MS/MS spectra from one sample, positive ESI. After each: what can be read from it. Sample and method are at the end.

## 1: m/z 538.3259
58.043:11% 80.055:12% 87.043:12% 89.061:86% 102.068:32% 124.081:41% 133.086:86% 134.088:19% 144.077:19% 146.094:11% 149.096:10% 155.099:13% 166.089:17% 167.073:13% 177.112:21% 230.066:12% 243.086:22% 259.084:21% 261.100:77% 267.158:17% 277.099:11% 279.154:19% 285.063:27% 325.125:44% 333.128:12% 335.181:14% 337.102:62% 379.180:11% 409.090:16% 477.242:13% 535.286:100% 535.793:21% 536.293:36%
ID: Small ions: 89.061 C4H9O2+, 87.043 C4H7O2+. No formula scored well. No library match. Retention 4.0 min.

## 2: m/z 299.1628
81.071:5%[C6H9+] 93.071:5%[C7H9+] 95.048:5%[C6H7O+] 107.049:100%[C7H7O+] 107.083:5% 108.053:5% 109.100:7%[C8H13+] 116.987:6% 121.065:6%[C8H9O+] 125.058:9% 131.050:9%[C9H7O+] 133.063:20%[C9H9O+] 133.100:7%[C10H13+] 135.079:7%[C9H11O+] 145.065:9%[C10H9O+] 147.080:13%[C10H11O+] 148.081:5% 149.059:15%[C9H9O2+] 151.068:5% 159.081:5%[C11H11O+] 171.081:6%[C12H11O+] 173.097:4%[C12H13O+] 177.092:6%[C11H13O2+] 181.068:6% 187.109:9% 205.116:5% 209.112:8% 211.073:5% 215.013:4% 219.078:6%[C16H11O+] 237.091:6%[C16H13O2+] 247.085:4% 249.093:4% 257.106:5% 297.126:5% 297.171:7%
ID: Ion C19H23O3+, likely [M+H]+ of C19H22O3; structure open. Confidence 0.78. Retention 3.6 min.

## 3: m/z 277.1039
105.034:6%[C7H5O+] 123.082:4%[C8H11O+] 125.060:4%[C7H9O2+] 145.102:5%[C11H13+] 199.071:4%[C11H12NaO2+] 211.075:15% 215.025:6% 225.092:9% 233.069:4% 237.089:6% 277.104:100%[precursor]
ID: Ion formula probably C13H18NaO5+. This scan alone may not settle the call. Confidence 0.68. Retention 3.9 min.

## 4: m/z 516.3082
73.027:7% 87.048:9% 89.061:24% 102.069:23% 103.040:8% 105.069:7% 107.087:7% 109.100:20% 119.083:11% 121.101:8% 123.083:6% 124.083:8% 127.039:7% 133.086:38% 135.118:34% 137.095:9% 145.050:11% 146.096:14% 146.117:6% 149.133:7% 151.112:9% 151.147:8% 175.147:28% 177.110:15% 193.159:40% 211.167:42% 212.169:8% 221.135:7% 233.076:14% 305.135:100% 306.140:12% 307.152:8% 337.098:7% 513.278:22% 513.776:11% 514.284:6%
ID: Small ions: 135.118 C10H15+, 107.087 C8H11+, 89.061 C4H9O2+, 73.027 C3H5O2+. No formula scored well. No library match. Retention 3.9 min.

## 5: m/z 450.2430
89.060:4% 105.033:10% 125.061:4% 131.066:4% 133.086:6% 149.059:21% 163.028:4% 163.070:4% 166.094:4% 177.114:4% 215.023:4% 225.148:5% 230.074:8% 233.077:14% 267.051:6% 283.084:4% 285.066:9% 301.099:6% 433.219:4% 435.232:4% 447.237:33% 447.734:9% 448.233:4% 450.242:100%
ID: Precursor loses NH3 to 433.219. Small ions: 89.060 C4H9O2+. No formula scored well. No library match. Retention 3.8 min.

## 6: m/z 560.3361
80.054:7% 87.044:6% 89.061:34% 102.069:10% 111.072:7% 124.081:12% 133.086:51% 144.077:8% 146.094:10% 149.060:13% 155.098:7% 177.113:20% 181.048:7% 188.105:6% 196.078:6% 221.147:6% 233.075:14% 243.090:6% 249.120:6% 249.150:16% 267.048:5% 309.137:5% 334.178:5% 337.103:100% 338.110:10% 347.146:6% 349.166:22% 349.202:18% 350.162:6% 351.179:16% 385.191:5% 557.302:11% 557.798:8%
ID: Small ions: 89.061 C4H9O2+, 87.044 C4H7O2+. No formula scored well. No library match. Retention 4.0 min.

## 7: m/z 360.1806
95.051:7%[C6H7O+] 105.034:48%[C7H5O+] 105.073:5% 107.088:7% 135.082:9%[C9H11O+] 141.092:5%[C8H13O2+] 153.091:5%[C9H13O2+] 163.075:100%[C10H11O2+] 164.076:9% 177.123:6% 229.080:6% 247.080:6% 255.092:6% 265.098:10%
ID: [M+NH4]+ of C20H22O5; best candidate, uncertain: Di(propylene glycol) dibenzoate, CC(COCC(C)OC(=O)c1ccccc1)OC(=O)c1ccccc1. Confidence 0.60. Retention 4.2 min.
Structure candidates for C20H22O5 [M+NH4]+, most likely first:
- Di(propylene glycol) dibenzoate, CC(COCC(C)OC(=O)c1ccccc1)OC(=O)c1ccccc1: 60%
- 2-(2-benzoyloxypropoxy)propyl benzoate, CC(COC(=O)c1ccccc1)OCC(C)OC(=O)c1ccccc1: 14%
- 2-(1-benzoyloxypropan-2-yloxy)propyl benzoate, CC(COC(=O)c1ccccc1)OC(C)COC(=O)c1ccccc1: 6%
- 3-(3-benzoyloxypropoxy)propyl benzoate, O=C(OCCCOCCCOC(=O)c1ccccc1)c1ccccc1: 4%
- something else: 16%

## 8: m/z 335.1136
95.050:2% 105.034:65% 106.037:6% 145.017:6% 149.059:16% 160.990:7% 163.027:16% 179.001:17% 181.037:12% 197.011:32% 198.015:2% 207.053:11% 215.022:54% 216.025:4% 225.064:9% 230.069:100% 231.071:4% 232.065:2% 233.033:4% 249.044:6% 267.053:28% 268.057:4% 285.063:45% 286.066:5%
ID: Likely metal adduct ion. Confidence 0.52. Retention 3.7 min.

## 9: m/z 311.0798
92.050:17%[C6H6N+ (*c1ccc(N)cc1)] 93.057:3% 105.034:8%[C7H5O+] 108.045:39%[C6H6NO+] 109.049:2% 125.059:3% 127.049:4%[C5H7N2O2+] 141.053:4% 149.060:20%[C9H9O2+] 154.060:10%[C6H8N3O2+ (*Nc1cc(OC)nc(OC)n1)] 155.068:7% 156.011:35%[C6H6NO2S+ (*S(=O)(=O)c1ccc(N)cc1)] 156.077:100%[C6H10N3O2+ (*Nc1cc(OC)nc(OC)n1)] 157.015:4% 157.080:7% 173.059:7% 209.068:2% 211.073:2% 215.024:3% 218.022:9% 230.080:4% 245.102:12%[C12H13N4O2+] 309.167:4% 311.079:21%[precursor]
ID: [M+H]+ of C12H14N4O4S, probably Sulfadimethoxine, COc1cc(NS(=O)(=O)c2ccc(N)cc2)nc(OC)n1. Likely class: Benzene and substituted derivatives. Confidence 0.78. Retention 3.9 min.
Structure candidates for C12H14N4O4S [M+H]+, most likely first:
- Sulfadimethoxine, COc1cc(NS(=O)(=O)c2ccc(N)cc2)nc(OC)n1: 78%
- sulphamoprine, COc1cc(OC)nc(NS(=O)(=O)c2ccc(N)cc2)n1: 9%
- Sulfadoxine, COc1ncnc(NS(=O)(=O)c2ccc(N)cc2)c1OC: 5%
- something else: 8%

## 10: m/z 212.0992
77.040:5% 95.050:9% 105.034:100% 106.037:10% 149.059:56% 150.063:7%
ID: [M+H]+ of C11H14O4; best candidate, uncertain: 2-(2-Hydroxyethoxy)ethyl benzoate, O=C(OCCOCCO)c1ccccc1. What was isolated is the M+1 isotope of that ion. Confidence 0.69. Retention 3.7 min.

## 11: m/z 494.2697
89.059:4%[C4H9O2+] 131.072:2%[C6H11O3+] 133.086:5%[C6H13O3+] 144.078:3%[C8H11NNa+] 149.059:2% 160.992:2% 166.092:2% 177.112:2%[C8H17O4+] 179.003:2% 197.012:3% 207.066:2%[C11H11O4+] 215.019:2% 219.053:3% 221.136:2% 233.073:3% 245.069:2% 249.111:2% 265.116:2% 265.139:3%[C13H22NaO4+] 267.051:2%[C12H11O7+] 267.149:3% 281.137:3% 283.150:3%[C13H24NaO5+] 285.063:5%[C12H13O8+] 299.112:2% 301.097:4% 303.031:4% 303.074:2% 311.083:2% 319.103:3% 479.247:2% 491.260:15% 491.765:8% 492.261:6% 492.767:2% 494.271:100%[precursor]
ID: Ion formula probably C24H41NNaO8+. This ion alone may not settle the call. Confidence 0.56. Retention 3.9 min.

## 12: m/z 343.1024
95.051:6%[C6H7O+] 99.045:3% 105.034:100%[C7H5O+] 106.038:5% 121.065:3% 135.081:3% 137.058:5%[C8H9O2+] 140.043:4% 145.064:3% 149.059:34%[C9H9O2+] 150.983:11% 161.096:4%[C11H13O+] 163.025:3% 163.075:58%[C10H11O2+] 163.112:3% 164.079:6% 165.089:4% 168.993:6% 179.001:3% 181.049:10%[C9H9O4+] 195.012:7%[C5H7O8+] 197.011:6% 212.983:9% 215.027:9% 220.990:3% 230.072:7% 230.992:3% 238.056:7% 239.000:15% 240.000:4% 265.009:10% 267.049:3% 283.025:53% 284.029:7% 285.029:6% 285.060:6%[C12H13O8+]
ID: [M+H-H2O]+ of C15H20O10; a weak lead is COc1cc(C(=O)OCC2OC(O)C(O)C(O)C2O)cc(OC)c1O or something close to it. This scan alone may not settle the call. Confidence 0.50. Retention 3.8 min.
Structure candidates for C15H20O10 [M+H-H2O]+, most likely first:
- COc1cc(C(=O)OCC2OC(O)C(O)C(O)C2O)cc(OC)c1O: 24%
- Benzoic acid + 1O, 2MeO, O-Hex, COc1cc(C(=O)OC2OC(CO)C(O)C(O)C2O)cc(OC)c1O: 7%
- COc1cc(C(=O)OC2C(O)OC(CO)C(O)C2O)cc(OC)c1O: 4%
- COc1cc(C(=O)OC2C(O)C(O)OC(CO)C2O)cc(OC)c1O (in silico): 3%
- something else: 62%

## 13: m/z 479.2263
107.050:100%[C7H7O+] 108.053:17% 121.065:5%[C8H9O+] 131.049:7%[C9H7O+] 133.064:31%[C9H9O+] 134.067:4% 145.064:7%[C10H9O+] 147.081:17%[C10H11O+] 148.083:3% 149.059:11%[C9H9O2+] 157.065:5%[C11H9O+] 161.096:8%[C11H13O+] 173.059:5%[C11H9O2+] 173.095:4% 187.112:34%[C13H15O+] 188.116:5% 203.066:2% 215.069:2% 225.146:2% 233.079:3% 265.140:5% 267.158:5%[C15H23O4+] 268.094:2% 269.103:2% 281.153:23%[C19H21O2+] 282.154:5% 299.162:3% 305.150:2%
ID: [M+H]+ of C25H34O9; a weak lead is OCC1OC(OC(CCc2ccc(O)cc2)CC(O)CCc2ccc(O)cc2)C(O)C(O)C1O or something close to it. Confidence 0.58. Retention 3.6 min.
Structure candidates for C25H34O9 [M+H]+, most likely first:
- OCC1OC(OC(CCc2ccc(O)cc2)CC(O)CCc2ccc(O)cc2)C(O)C(O)C1O: 58%
- OCC1OC(OC(CCCCc2ccc(O)c(O)c2)CCc2ccc(O)cc2)C(O)C(O)C1O: 5%
- something else: 37%

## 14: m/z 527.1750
140.047:3% 153.054:11%[C8H9O3+] 154.062:3% 155.070:3% 181.049:100%[C9H9O4+] 182.052:10% 185.080:24%[C9H13O4+] 186.082:2% 199.060:4% 233.073:2% 319.150:3% 321.165:2% 325.090:6%[C15H17O8+]
ID: [M+H]+ of C24H30O13; a weak lead is COc1cc(C(=O)OCC2OC(Oc3cc(OC)c(OC)c(OC)c3)C(O)C(O)C2O)cc(OC)c1O or something close to it. Confidence 0.53. Retention 3.8 min.
Structure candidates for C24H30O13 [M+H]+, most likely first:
- COc1cc(C(=O)OCC2OC(Oc3cc(OC)c(OC)c(OC)c3)C(O)C(O)C2O)cc(OC)c1O: 12%
- COc1cc(OC)c(OC2OC(COC(=O)c3cc(OC)c(O)c(OC)c3)C(O)C(O)C2O)c(OC)c1 (in silico): 4%
- something else: 84%

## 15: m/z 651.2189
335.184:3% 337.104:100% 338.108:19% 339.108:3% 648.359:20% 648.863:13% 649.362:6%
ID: Ion formula probably C36H36NaO10+. Confidence 0.87. Retention 4.1 min.

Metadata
Species: Homo sapiens
Mass spectrometer: maXis
Preparation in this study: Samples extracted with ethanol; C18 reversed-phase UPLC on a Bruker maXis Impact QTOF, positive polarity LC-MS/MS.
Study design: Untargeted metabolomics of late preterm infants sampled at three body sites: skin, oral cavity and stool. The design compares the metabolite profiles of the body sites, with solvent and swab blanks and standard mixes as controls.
Clinical group: healthy late preterm infant
Method: C18 RP-UPLC maXis Impact positive mode
Material: skin swab
Accession: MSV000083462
